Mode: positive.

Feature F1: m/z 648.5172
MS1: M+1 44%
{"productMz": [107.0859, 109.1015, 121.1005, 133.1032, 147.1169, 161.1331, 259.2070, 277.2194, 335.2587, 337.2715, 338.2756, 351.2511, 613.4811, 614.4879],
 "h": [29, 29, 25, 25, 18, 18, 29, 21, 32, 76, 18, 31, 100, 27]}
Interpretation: Tentative composition C39H70NO6+. RT = 4.0 min Energy setting: 20.
Peak formulas, by exact mass: 614.4879 C39H66O5+•; 613.4811 C39H65O5+ (H2O + NH3 lost); 351.2511 C21H35O4+; 335.2587 C21H35O3+; 259.2070 C18H27O+; 161.1331 C12H17+; 147.1169 C11H15+; 109.1015 C8H13+; 107.0859 C8H11+

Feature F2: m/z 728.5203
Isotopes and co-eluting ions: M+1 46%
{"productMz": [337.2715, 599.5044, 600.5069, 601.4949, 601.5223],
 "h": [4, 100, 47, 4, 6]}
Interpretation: [M+NH4]+ of C40H71O8P; a weak lead is CCCCCC=CCC=CCCCCCCCC(=O)OCC(COP(=O)(O)OC)OC(=O)CCCCCCCC=CCC=CCCCCC or something close to it. Estimated probability 0.65. RT = 4.0 min Energy setting: 20.
Peak formulas, by exact mass: 601.5223 C39H69O4+; 601.4949 C35H70O5P+; 599.5044 C39H67O4+
Candidates for C40H71O8P [M+NH4]+, with the chance of each: CCCCCC=CCC=CCCCCCCCC(=O)OCC(COP(=O)(O)OC)OC(=O)CCCCCCCC=CCC=CCCCCC 0.65; something else 0.35

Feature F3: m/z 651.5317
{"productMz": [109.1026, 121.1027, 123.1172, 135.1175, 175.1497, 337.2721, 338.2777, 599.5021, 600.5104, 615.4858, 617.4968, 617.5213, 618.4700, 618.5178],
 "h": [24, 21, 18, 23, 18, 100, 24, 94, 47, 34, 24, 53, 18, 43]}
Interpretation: Tentative composition C43H71O4+. Estimated probability 0.55. RT = 4.0 min Energy setting: 20.
Peak formulas, by exact mass: 600.5104 C39H68O4+•; 599.5021 C39H67O4+ (C4H4 lost); 337.2721 C21H37O3+

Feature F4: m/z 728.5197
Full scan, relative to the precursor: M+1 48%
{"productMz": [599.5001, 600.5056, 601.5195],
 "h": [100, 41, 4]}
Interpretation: [M+NH4]+ of C40H71O8P; a weak lead is CCCCCC=CCC=CCCCCCCCC(=O)OCC(COP(=O)(O)OC)OC(=O)CCCCCCCC=CCC=CCCCCC or something close to it. Estimated probability 0.65. RT = 3.9 min Energy setting: 20.
Peak formulas, by exact mass: 601.5195 C39H69O4+; 599.5001 C39H67O4+
Candidates for C40H71O8P [M+NH4]+, with the chance of each: CCCCCC=CCC=CCCCCCCCC(=O)OCC(COP(=O)(O)OC)OC(=O)CCCCCCCC=CCC=CCCCCC 0.65; something else 0.35

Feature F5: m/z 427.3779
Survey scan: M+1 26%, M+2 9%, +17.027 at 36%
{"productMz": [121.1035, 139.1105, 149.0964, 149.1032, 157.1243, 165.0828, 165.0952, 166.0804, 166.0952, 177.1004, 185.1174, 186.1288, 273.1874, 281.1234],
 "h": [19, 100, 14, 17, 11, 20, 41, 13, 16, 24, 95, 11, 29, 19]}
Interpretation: Tentative composition C26H51O4+. Much of the strong signal is not assigned to this ion. RT = 3.9 min Energy setting: 20.

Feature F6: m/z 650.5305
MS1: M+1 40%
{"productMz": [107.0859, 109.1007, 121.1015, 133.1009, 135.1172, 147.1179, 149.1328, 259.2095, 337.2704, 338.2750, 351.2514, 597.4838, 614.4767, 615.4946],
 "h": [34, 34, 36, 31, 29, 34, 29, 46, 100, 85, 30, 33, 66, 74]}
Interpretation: The ion is C39H72NO6+. RT = 3.9 min Energy setting: 20.

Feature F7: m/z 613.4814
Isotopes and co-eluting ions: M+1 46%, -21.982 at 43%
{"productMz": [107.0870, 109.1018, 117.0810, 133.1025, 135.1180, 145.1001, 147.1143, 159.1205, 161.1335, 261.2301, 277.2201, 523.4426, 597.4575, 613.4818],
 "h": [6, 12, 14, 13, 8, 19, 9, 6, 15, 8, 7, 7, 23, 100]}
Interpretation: By mass alone: 161.1335 C12H17+, 109.1018 C8H13+. RT = 3.9 min Energy setting: 20.

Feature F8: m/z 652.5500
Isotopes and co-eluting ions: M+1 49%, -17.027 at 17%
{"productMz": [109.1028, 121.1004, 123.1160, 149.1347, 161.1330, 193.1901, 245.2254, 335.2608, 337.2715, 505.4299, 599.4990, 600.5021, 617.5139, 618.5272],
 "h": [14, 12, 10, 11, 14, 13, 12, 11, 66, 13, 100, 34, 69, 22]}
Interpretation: Tentative composition C39H74NO6+. This scan alone may not settle the call. RT = 4.0 min Energy setting: 20.

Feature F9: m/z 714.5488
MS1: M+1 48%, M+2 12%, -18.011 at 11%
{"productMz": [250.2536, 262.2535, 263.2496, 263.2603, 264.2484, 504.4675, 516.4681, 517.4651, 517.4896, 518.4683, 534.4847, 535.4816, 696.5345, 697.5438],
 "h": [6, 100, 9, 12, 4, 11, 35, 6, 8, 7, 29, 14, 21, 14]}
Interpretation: Likely formula C40H75NO9 ([M+H]+, ion C40H76NO9+). Class: Sphingolipids. This scan alone may not settle the call. Estimated probability 0.92. RT = 3.9 min Energy setting: 20.
Peak formulas, by exact mass: 516.4681 C38H60+•; 504.4675 C37H60+•; 262.2535 C18H32N+; 250.2536 C17H32N+

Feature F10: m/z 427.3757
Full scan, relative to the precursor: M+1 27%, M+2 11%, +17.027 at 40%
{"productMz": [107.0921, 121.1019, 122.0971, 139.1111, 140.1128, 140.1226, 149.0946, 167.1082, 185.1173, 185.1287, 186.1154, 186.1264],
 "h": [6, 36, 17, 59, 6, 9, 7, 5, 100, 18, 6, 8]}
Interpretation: Tentative composition C26H51O4+. This ion alone may not settle the call. Estimated probability 0.77. RT = 3.9 min Energy setting: 20.
Peak formulas, by exact mass: 185.1173 C10H17O3+; 139.1111 C9H15O+

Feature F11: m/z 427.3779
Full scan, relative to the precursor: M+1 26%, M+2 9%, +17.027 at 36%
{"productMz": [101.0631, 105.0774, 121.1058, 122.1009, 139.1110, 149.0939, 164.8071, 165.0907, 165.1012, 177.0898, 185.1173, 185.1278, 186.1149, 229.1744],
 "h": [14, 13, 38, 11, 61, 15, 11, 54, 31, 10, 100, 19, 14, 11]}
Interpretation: Tentative composition C26H51O4+. Class: Fatty Acyls. Estimated probability 0.66. RT = 4.0 min Energy setting: 20.
Peak formulas, by exact mass: 185.1173 C10H17O3+; 165.0907 C10H13O2+; 139.1110 C9H15O+
Candidates for C26H50O4 [M+H]+, with the chance of each: Dioctyl sebacate, CCCCCCCCOC(=O)CCCCCCCCC(=O)OCCCCCCCC 0.25; something else 0.75

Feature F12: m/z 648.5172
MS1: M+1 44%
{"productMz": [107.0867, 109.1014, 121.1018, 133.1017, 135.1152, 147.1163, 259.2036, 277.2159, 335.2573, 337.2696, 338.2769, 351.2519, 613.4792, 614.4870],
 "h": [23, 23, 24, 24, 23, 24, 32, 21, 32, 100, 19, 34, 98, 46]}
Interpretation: The ion is C39H70NO6+. Class: Glycerolipids. Estimated probability 0.94. RT = 3.9 min Energy setting: 20.
Peak formulas, by exact mass: 614.4870 C39H66O5+•; 613.4792 C39H65O5+ (H2O + NH3 lost); 351.2519 C21H35O4+; 335.2573 C21H35O3+; 277.2159 C18H29O2+; 147.1163 C11H15+; 133.1017 C10H13+; 109.1014 C8H13+

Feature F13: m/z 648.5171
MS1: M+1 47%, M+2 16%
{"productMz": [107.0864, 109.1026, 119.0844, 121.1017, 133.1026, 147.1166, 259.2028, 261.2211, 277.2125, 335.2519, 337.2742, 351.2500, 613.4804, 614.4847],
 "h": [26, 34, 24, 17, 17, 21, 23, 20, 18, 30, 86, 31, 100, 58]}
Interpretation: Tentative composition C39H70NO6+. This scan alone may not settle the call. RT = 4.0 min Energy setting: 20.

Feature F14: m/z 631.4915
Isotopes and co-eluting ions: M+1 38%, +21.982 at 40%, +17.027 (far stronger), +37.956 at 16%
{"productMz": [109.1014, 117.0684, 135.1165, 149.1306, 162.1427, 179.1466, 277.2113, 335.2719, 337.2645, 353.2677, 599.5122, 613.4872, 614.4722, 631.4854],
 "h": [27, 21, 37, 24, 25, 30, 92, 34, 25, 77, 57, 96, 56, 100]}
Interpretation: By mass alone: 109.1014 C8H13+. RT = 4.0 min Energy setting: 20.

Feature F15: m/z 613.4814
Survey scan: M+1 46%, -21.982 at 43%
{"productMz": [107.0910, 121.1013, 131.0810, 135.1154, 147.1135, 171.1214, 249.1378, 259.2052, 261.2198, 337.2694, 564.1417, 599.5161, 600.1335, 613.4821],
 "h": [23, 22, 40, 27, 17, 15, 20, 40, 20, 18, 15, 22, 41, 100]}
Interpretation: By mass alone: 131.0810 C5H11N2O2+. RT = 4.0 min Energy setting: 20.

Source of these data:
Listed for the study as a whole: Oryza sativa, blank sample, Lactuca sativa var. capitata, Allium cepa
MS platform: Waters Xevo G2 Q-Tof
Sample metadata: organism: Glycine max; tissue: seed
Data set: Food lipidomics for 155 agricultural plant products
